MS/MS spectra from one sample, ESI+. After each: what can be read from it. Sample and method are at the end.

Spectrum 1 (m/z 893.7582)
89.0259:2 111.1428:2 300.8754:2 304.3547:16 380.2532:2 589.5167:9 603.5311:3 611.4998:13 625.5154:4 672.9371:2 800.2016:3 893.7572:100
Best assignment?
Tentative composition C56H102NaO6+. Eluted at 8.4 min.
Peak assignments: 603.5311 C37H72NaO4+; 611.4998 C38H68NaO4+; 625.5154 C39H70NaO4+; 893.7572 C56H102NaO6+ precursor

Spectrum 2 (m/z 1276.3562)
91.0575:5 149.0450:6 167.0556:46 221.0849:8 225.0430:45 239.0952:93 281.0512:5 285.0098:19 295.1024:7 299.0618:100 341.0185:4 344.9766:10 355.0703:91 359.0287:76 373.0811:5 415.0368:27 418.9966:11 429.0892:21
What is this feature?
Reads as siloxane background ion. Eluted at 8.0 min.

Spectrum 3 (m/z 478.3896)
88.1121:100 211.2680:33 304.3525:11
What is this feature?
Tentative composition C29H52NO4+. Class: Steroids and steroid derivatives. Eluted at 8.4 min.
Peak assignments: 88.1121 C5H14N+

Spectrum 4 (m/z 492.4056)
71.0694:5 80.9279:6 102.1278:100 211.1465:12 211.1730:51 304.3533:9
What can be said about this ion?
Tentative composition C30H54NO4+. Eluted at 10.1 min.
Peak assignments: 102.1278 C6H16N+

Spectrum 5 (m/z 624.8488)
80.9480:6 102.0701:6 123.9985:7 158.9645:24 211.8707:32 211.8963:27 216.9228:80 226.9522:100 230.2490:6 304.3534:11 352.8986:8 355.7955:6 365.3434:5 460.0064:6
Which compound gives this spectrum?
Reads as inorganic or metal-containing ion. Eluted at 7.9 min.

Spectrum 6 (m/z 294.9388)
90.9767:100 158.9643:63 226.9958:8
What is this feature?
Reads as inorganic or metal-containing ion. Eluted at 10.5 min.

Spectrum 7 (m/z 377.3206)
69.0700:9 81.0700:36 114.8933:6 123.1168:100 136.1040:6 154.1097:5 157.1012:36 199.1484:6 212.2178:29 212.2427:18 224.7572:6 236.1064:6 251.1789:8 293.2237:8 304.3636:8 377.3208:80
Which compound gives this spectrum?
Tentative composition C28H41+. This scan alone may not settle the call. Eluted at 8.7 min.
Peak assignments: 69.0700 C5H9+; 81.0700 C6H9+; 123.1168 C9H15+; 157.1012 C12H13+; 199.1484 C15H19+; 251.1789 C19H23+; 377.3208 C28H41+ precursor

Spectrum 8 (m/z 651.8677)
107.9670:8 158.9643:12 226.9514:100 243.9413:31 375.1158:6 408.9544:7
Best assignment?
Reads as inorganic or metal-containing ion. Eluted at 10.5 min.

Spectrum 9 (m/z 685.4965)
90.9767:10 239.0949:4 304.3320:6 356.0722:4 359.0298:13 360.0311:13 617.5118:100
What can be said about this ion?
Tentative formulas, best first: C35H70N2NaO9+, score 0.11. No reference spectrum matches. Eluted at 7.8 min.

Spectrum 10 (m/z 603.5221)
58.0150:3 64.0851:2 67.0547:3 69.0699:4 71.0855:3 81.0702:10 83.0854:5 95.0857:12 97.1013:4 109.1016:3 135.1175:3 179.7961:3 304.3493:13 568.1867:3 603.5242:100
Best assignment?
Low-mass fragments fit 135.1175 C10H15+, 109.1016 C8H13+, 97.1013 C7H13+, 95.0857 C7H11+, 83.0854 C6H11+, 81.0702 C6H9+, 71.0855 C5H11+, 69.0699 C5H9+, 67.0547 C5H7+. No confident formula. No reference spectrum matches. Eluted at 7.8 min.

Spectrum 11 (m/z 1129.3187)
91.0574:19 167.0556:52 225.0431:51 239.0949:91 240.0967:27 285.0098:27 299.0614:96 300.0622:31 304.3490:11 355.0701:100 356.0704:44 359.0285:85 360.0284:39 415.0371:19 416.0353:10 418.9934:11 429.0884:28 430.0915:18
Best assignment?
Reads as siloxane background ion. Eluted at 7.9 min.

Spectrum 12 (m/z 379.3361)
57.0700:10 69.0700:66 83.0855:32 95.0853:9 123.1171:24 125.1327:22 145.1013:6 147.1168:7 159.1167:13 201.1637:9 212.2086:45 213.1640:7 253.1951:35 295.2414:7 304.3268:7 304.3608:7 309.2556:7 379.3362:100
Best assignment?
[M+H-H2O]+ of C28H44O; best candidate, uncertain: Ergosterol, CC(C)C(C)C=CC(C)C1CCC2C3=CC=C4CC(O)CCC4(C)C3CCC21C. Class: Steroids and steroid derivatives. Eluted at 9.0 min.
Possible structures for C28H44O [M+H-H2O]+ (probability): Ergosterol, CC(C)C(C)C=CC(C)C1CCC2C3=CC=C4CC(O)CCC4(C)C3CCC21C 70%; something else 30%
Peak assignments: 57.0700 C4H9+; 69.0700 C5H9+; 83.0855 C6H11+; 95.0853 C7H11+; 123.1171 C9H15+; 125.1327 C9H17+; 145.1013 C11H13+; 147.1168 C11H15+; 159.1167 C12H15+; 201.1637 C15H21+; 213.1640 C16H21+; 253.1951 C19H25+; 295.2414 C22H31+ (C6H12 lost); 379.3362 C28H43+ precursor

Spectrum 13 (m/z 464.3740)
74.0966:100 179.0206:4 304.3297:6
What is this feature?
Tentative composition C28H50NO4+. Class: Steroids and steroid derivatives. Eluted at 8.9 min.
Peak assignments: 74.0966 C4H12N+

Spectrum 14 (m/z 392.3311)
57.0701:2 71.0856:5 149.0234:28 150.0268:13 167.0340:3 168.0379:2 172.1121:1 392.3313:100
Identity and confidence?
Low-mass fragments fit 71.0856 C5H11+, 57.0701 C4H9+. No confident formula. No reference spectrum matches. Eluted at 7.8 min.

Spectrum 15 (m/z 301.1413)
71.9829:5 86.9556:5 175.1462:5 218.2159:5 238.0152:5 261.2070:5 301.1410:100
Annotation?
Tentative composition C16H22NaO4+. Eluted at 13.8 min.

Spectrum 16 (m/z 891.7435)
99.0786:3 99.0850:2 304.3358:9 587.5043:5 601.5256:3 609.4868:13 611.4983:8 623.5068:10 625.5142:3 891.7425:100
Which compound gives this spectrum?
Tentative composition C56H100NaO6+. Eluted at 8.3 min.
Peak assignments: 611.4983 C38H68NaO4+; 623.5068 C41H67O4+; 891.7425 C56H100NaO6+ precursor

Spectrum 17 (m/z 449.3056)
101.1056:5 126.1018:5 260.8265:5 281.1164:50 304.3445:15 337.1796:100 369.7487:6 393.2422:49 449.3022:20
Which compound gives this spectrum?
Mass differences fit C4H8 to 393.2422. Tentative formulas, best first: C30H41O3+, score 0.73. Assuming C30H41O3+: fragment formulas: 393.2422 C26H33O3+, 337.1796 C22H25O3+, 281.1164 C18H17O3+. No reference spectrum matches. Eluted at 7.7 min.

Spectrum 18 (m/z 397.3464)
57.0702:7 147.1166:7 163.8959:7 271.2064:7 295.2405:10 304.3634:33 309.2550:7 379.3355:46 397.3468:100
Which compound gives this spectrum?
Tentative composition C28H45O+. Eluted at 7.8 min.
Possible structures for C28H44O [M+H]+ (probability): CC(C)=C(C)CCC(C)C1CCC2C3=CC=C4CC(O)CCC4(C)C3CCC21C 14%; CC(CC1CCCCC1)C1CC=C2C3=C(CCC21C)C1(C)CCC(O)CC1CC3 7%; Ergosterin B1, CC(C)C(C)C=CC(C)C1CC=C2C3=C(CCC21C)C1(C)CCC(O)CC1CC3 5%; something else 74%
Peak assignments: 57.0702 C4H9+; 147.1166 C11H15+; 271.2064 C19H27O+; 379.3355 C28H43+ (H2O lost); 397.3468 C28H45O+ precursor

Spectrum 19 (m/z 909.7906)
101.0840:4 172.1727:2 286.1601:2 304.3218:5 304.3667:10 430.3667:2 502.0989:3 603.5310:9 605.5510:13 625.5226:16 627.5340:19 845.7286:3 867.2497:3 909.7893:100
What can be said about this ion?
Tentative composition C59H105O6+. This scan alone may not settle the call. Eluted at 8.6 min.
Peak assignments: 605.5510 C39H73O4+; 625.5226 C41H69O4+; 627.5340 C41H71O4+; 909.7893 C59H105O6+ precursor

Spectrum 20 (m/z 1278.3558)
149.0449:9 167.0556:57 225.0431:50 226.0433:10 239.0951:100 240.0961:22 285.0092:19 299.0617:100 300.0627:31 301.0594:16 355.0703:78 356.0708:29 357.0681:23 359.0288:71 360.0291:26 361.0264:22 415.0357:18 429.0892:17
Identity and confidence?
Reads as siloxane background ion. Eluted at 8.0 min.

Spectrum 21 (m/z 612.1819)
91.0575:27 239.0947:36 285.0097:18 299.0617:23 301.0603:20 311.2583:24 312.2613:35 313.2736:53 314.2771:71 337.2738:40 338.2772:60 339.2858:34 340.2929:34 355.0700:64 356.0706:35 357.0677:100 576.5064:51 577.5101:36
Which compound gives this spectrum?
No confident formula. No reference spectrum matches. Eluted at 7.7 min.

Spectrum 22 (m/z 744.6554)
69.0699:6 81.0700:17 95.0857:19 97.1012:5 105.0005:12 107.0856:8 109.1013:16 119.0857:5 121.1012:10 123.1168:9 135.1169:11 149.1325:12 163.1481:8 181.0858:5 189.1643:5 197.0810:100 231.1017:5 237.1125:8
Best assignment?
Low-mass fragments fit 163.1481 C12H19+, 149.1325 C11H17+, 135.1169 C10H15+, 123.1168 C9H15+, 121.1012 C9H13+, 109.1013 C8H13+, 107.0856 C8H11+, 97.1012 C7H13+, 95.0857 C7H11+, 81.0700 C6H9+, 69.0699 C5H9+. Tentative formulas, best first: C44H90NO5S+, score 0.10. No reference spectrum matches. Eluted at 8.0 min.

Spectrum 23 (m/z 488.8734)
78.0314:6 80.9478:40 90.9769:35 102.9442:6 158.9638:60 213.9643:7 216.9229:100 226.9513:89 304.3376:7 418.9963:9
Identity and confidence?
Reads as inorganic or metal-containing ion. Eluted at 7.8 min.

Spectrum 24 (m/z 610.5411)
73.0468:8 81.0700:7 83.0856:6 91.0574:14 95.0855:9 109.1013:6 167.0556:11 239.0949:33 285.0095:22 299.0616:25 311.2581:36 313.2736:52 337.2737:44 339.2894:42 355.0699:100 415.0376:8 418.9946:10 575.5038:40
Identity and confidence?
The ion is C37H72NO5+. Eluted at 7.7 min.

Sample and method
Sample origin: Komagataella phaffii
Instrument: Q Exactive HF
Study design: Lipidomics of the yeast Komagataella phaffii was used as a benchmark material to validate lipid class quantification. Six replicate data-dependent runs were acquired with two-dimensional HILIC and reverse-phase LC-MS/MS in positive ion mode. There are no experimental groups to compare.
Method: 2D HILIC-RP LC-MS/MS, positive mode, Q Exactive HF, data-dependent
Material: yeast cells lipid extract
Study: Komagataella phaffii lipids 2D RP HILIC
